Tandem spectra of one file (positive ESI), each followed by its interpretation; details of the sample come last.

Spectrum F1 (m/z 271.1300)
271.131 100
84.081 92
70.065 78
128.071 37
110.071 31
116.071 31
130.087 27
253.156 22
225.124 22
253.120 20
Mass differences fit H2O to 253.120, CH2O2 to 225.124. Fragments with one fitting formula: 130.087 C6H12NO2+, 128.071 C6H10NO2+, 116.071 C5H10NO2+, 110.071 C5H8N3+, 84.081 C5H10N+, 70.065 C4H8N+. Often a marker: 110.071 (histidine immonium), 84.081 (lysine or pipecolate immonium), 70.065 (proline immonium); isomers are possible. No confident formula. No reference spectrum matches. It comes off at 27 s.

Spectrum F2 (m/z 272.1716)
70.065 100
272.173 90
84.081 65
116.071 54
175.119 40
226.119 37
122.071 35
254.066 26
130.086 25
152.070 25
[M+H]+ of C11H21N5O3; a weak lead is Prolylarginine, N=C(N)NCCCC(NC(=O)C1CCCN1)C(=O)O or something close to it. Class: Carboxylic acids and derivatives. (p = 0.52). It comes off at 20 s.
Fragment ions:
  272.173 precursor
  226.119 C10H16N3O3+
  175.119 C6H15N4O2+
  152.070 C8H10NO2+
  130.086 C6H12NO2+
  122.071 C6H8N3+
  116.071 C5H10NO2+
  84.081 C5H10N+
  70.065 C4H8N+
Possible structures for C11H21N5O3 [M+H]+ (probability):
  NC(N)=NCCCC(N)C(=O)N1CCCC1C(=O)O, p=10%
  Prolylarginine, N=C(N)NCCCC(NC(=O)C1CCCN1)C(=O)O, p=4%
  not listed, p=86%

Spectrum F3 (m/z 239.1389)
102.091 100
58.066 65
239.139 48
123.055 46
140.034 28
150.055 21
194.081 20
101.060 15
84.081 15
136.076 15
Best ion formula, uncertain: C12H19N2O3+. This scan alone may not settle the call. (p = 0.71). It comes off at 27 s.
Fragment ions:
  239.139 precursor
  194.081 C10H12NO3+
  150.055 C8H8NO2+
  140.034 C6H6NO3+
  136.076 C8H10NO+
  123.055 C6H7N2O+
  102.091 C5H12NO+
  101.060 C5H9O2+
  84.081 C5H10N+
  58.066 C3H8N+

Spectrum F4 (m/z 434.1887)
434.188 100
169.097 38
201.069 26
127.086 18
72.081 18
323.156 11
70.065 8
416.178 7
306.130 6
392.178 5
Likely formula C17H31N5O4S2 ([M+H]+, ion C17H32N5O4S2+). Class: Carboxylic acids and derivatives. (p = 0.87). It comes off at 24 s.
Fragment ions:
  434.188 precursor
  416.178 C17H30N5O3S2+
  392.178 C15H30N5O3S2+
  323.156 C12H27N4O2S2+
  306.130 C12H24N3O2S2+
  169.097 C8H13N2O2+
  127.086 C6H11N2O+
  72.081 C4H10N+
  70.065 C4H8N+

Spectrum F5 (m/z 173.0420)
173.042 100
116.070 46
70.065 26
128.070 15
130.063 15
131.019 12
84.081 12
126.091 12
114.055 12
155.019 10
No confident formula. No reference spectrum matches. It comes off at 16 s.

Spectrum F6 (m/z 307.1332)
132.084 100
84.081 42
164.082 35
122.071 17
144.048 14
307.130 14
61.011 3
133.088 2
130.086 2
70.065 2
Best ion formula, uncertain: C12H23N2O5S+. (p = 0.50). It comes off at 24 s.
Fragment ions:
  307.130 precursor
  144.048 C6H10NOS+
  132.084 C6H14NS+
  84.081 C5H10N+

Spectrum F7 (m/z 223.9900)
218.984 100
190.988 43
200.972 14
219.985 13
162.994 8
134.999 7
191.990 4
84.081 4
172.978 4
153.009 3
Likely metal adduct ion. (p = 0.58). It comes off at 14 s.

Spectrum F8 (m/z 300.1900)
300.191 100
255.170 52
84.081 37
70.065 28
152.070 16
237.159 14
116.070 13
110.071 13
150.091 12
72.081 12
Best ion formula, uncertain: C14H26N3O4+. This scan alone may not settle the call. (p = 0.52). It comes off at 26 s.
Fragment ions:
  300.191 precursor
  255.170 C13H23N2O3+
  237.159 C13H21N2O2+
  152.070 C8H10NO2+
  150.091 C9H12NO+
  116.070 C5H10NO2+
  110.071 C5H8N3+
  84.081 C5H10N+
  72.081 C4H10N+
  70.065 C4H8N+

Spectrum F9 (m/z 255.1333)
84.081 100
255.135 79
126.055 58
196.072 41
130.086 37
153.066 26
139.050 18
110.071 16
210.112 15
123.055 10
Likely formula C12H18N2O4 ([M+H]+, ion C12H19N2O4+). Class: Carboxylic acids and derivatives. (p = 0.76). It comes off at 20 s.
Fragment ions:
  255.135 precursor
  210.112 C11H16NO3+
  153.066 C7H9N2O2+
  139.050 C6H7N2O2+
  130.086 C6H12NO2+
  126.055 C6H8NO2+
  123.055 C6H7N2O+
  84.081 C5H10N+
Possible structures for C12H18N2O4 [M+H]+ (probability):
  Pyridosine, Cc1cc(=O)c(O)cn1CCCCC(N)C(=O)O, p=17%
  Furosine, NC(CCCCNCC(=O)c1ccco1)C(=O)O, p=6%
  not listed, p=77%

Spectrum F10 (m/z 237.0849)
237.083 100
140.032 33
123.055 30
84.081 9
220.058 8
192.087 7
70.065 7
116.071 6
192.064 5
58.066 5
Best ion formula, uncertain: C9H14N2NaO4+. (p = 0.74). It comes off at 28 s.
Fragment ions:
  237.083 precursor
  220.058 C9H11NNaO4+
  140.032 C4H7NNaO3+
  123.055 C6H7N2O+
  116.071 C5H10NO2+
  84.081 C5H10N+
  70.065 C4H8N+
  58.066 C3H8N+

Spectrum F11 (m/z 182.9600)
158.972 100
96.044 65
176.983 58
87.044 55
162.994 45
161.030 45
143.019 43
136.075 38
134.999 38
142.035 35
No confident formula. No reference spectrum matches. It comes off at 15 s.

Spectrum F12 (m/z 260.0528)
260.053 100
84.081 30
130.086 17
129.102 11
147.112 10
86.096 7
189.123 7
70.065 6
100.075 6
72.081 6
Best ion formula, uncertain: C8H15KNO6+. Another ion of the same compound would help confirm this. (p = 0.70). It comes off at 17 s.
Fragment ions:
  260.053 precursor
  130.086 C6H12NO2+
  100.075 C5H10NO+
  86.096 C5H12N+
  84.081 C5H10N+
  72.081 C4H10N+
  70.065 C4H8N+

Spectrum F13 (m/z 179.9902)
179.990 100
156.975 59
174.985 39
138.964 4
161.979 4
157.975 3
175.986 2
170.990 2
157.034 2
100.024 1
Likely inorganic or metal-containing ion. (p = 0.80). It comes off at 14 s.

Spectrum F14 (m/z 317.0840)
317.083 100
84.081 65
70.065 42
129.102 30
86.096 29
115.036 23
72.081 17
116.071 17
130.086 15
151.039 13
Fragments with one fitting formula: 130.086 C6H12NO2+, 116.071 C5H10NO2+, 86.096 C5H12N+, 84.081 C5H10N+, 72.081 C4H10N+, 70.065 C4H8N+. Often a marker: 86.096 (leucine or isoleucine immonium), 84.081 (lysine or pipecolate immonium), 70.065 (proline immonium); isomers are possible. No confident formula. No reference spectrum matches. It comes off at 25 s.

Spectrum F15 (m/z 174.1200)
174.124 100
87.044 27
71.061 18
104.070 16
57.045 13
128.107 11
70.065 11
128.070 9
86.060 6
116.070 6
No confident formula. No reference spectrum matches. It comes off at 23 s.

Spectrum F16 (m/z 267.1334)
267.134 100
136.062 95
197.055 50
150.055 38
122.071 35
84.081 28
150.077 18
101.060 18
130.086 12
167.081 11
Ion formula C13H19N2O4+; adduct and structure open. Another ion of the same compound would help confirm this. It comes off at 25 s.

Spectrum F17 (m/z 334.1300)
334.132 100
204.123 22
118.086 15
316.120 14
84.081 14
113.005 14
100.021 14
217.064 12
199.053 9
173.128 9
Mass differences fit H2O to 316.120. Fragments with one fitting formula: 118.086 C5H12NO2+, 84.081 C5H10N+. Often a marker: 84.081 (lysine or pipecolate immonium); isomers are possible. Ranked ion formulas (unconfirmed): C14H24NO6S+ (80% of fragment height). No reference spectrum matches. It comes off at 27 s.

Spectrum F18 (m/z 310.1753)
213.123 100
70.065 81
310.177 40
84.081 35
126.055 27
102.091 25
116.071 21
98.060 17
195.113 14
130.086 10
[M+H]+ of C15H23N3O4; probably Pro-Pro-Pro, O=C(O)C1CCCN1C(=O)C1CCCN1C(=O)C1CCCN1 or a near isomer. Class: Polypeptides. (p = 0.76). It comes off at 25 s.
Fragment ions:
  310.177 precursor
  213.123 C10H17N2O3+
  195.113 C10H15N2O2+
  130.086 C6H12NO2+
  126.055 C6H8NO2+
  116.071 C5H10NO2+
  102.091 C5H12NO+
  98.060 C5H8NO+
  84.081 C5H10N+
  70.065 C4H8N+
Possible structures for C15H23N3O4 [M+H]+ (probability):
  Pro-Pro-Pro, O=C(O)C1CCCN1C(=O)C1CCCN1C(=O)C1CCCN1, p=76%
  not listed, p=24%

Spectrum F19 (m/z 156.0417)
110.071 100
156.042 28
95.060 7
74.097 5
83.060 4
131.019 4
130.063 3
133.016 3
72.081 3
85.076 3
Likely inorganic or metal-containing ion. This scan alone may not settle the call. (p = 0.78). It comes off at 14 s.

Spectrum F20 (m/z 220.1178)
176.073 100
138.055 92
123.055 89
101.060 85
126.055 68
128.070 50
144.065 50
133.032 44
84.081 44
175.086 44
Best ion formula, uncertain: C10H14N5O+. This scan alone may not settle the call. It comes off at 21 s.

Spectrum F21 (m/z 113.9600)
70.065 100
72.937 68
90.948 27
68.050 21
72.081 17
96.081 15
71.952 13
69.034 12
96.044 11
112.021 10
Likely inorganic or metal-containing ion. This scan alone may not settle the call. (p = 0.78). It comes off at 15 s.

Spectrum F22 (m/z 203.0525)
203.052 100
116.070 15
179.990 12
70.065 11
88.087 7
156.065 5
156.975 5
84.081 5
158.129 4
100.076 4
No confident formula. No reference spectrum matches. It comes off at 15 s.

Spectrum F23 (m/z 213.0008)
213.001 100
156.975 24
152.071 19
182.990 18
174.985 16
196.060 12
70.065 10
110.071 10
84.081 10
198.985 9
Mass differences fit CH2O to 182.990. No confident formula. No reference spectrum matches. It comes off at 19 s.

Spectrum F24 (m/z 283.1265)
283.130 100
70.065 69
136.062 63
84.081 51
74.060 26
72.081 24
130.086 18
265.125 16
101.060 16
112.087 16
Fragments with one fitting formula: 136.062 C5H6N5+, 130.086 C6H12NO2+, 112.087 C5H10N3+, 101.060 C5H9O2+, 84.081 C5H10N+, 74.060 C3H8NO+, 72.081 C4H10N+, 70.065 C4H8N+. Often a marker: 136.062 (protonated adenine), 84.081 (lysine or pipecolate immonium), 70.065 (proline immonium); isomers are possible. No confident formula. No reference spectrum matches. It comes off at 27 s.

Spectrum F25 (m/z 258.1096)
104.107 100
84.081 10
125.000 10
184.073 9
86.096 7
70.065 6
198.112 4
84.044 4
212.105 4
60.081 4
Fragments with one fitting formula: 104.107 C5H14NO+, 86.096 C5H12N+, 84.081 C5H10N+, 70.065 C4H8N+. Often a marker: 104.107 (choline); isomers are possible. Ranked ion formulas (unconfirmed): C8H21NO6P+ (75% of fragment height); C10H21KNO4+ (76% of fragment height). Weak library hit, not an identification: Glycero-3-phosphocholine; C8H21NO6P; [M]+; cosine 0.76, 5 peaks. It comes off at 19 s.

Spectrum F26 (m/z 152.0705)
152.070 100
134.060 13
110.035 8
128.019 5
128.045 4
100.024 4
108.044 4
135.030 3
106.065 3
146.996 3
Best ion formula, uncertain: C8H10NO2+. Possibly formed in the source. It comes off at 18 s.

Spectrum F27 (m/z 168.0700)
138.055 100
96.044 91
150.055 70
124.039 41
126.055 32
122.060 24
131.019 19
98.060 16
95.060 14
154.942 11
Fragments with one fitting formula: 95.060 C5H7N2+. No confident formula. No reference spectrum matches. It comes off at 19 s.

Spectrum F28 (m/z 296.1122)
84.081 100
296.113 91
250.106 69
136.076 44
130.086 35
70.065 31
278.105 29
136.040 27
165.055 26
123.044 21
Ion formula C14H18NO6+; adduct and structure open. Class: Carboxylic acids and derivatives. This scan alone may not settle the call. (p = 0.95). It comes off at 26 s.
Fragment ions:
  296.113 precursor
  250.106 C13H16NO4+
  165.055 C9H9O3+
  136.076 C8H10NO+
  136.040 C7H6NO2+
  130.086 C6H12NO2+
  123.044 C7H7O2+
  84.081 C5H10N+
  70.065 C4H8N+

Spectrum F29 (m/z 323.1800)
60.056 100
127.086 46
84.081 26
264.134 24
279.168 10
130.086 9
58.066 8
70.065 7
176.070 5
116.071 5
Fragments with one fitting formula: 130.086 C6H12NO2+, 127.086 C6H11N2O+, 84.081 C5H10N+, 70.065 C4H8N+, 58.066 C3H8N+. Often a marker: 84.081 (lysine or pipecolate immonium); isomers are possible. No confident formula. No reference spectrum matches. It comes off at 25 s.

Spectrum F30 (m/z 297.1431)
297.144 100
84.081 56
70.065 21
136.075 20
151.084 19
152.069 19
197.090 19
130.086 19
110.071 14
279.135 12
Best ion formula, uncertain: C14H21N2O5+. This scan alone may not settle the call. (p = 0.73). It comes off at 28 s.
Fragment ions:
  297.144 precursor
  136.075 C8H10NO+
  130.086 C6H12NO2+
  84.081 C5H10N+
  70.065 C4H8N+

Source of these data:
Organism: Mus musculus
MS platform: Q Exactive
Preparation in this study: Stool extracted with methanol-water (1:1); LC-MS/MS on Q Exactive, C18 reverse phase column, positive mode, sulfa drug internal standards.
Time: pre sleep deprivation
Material: stool
Strain: C57BL/6N
Extract: methanol-water (1:1)
Treatment: BBS (control)
Sleep: ad libitum
Latitude and longitude as deposited: 42.06 N, 87.67 W
Method: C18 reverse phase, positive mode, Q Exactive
Title: ONR Primary - Stool
Keywords: sleep, GNPS, ONR, Stool, Metabolomics
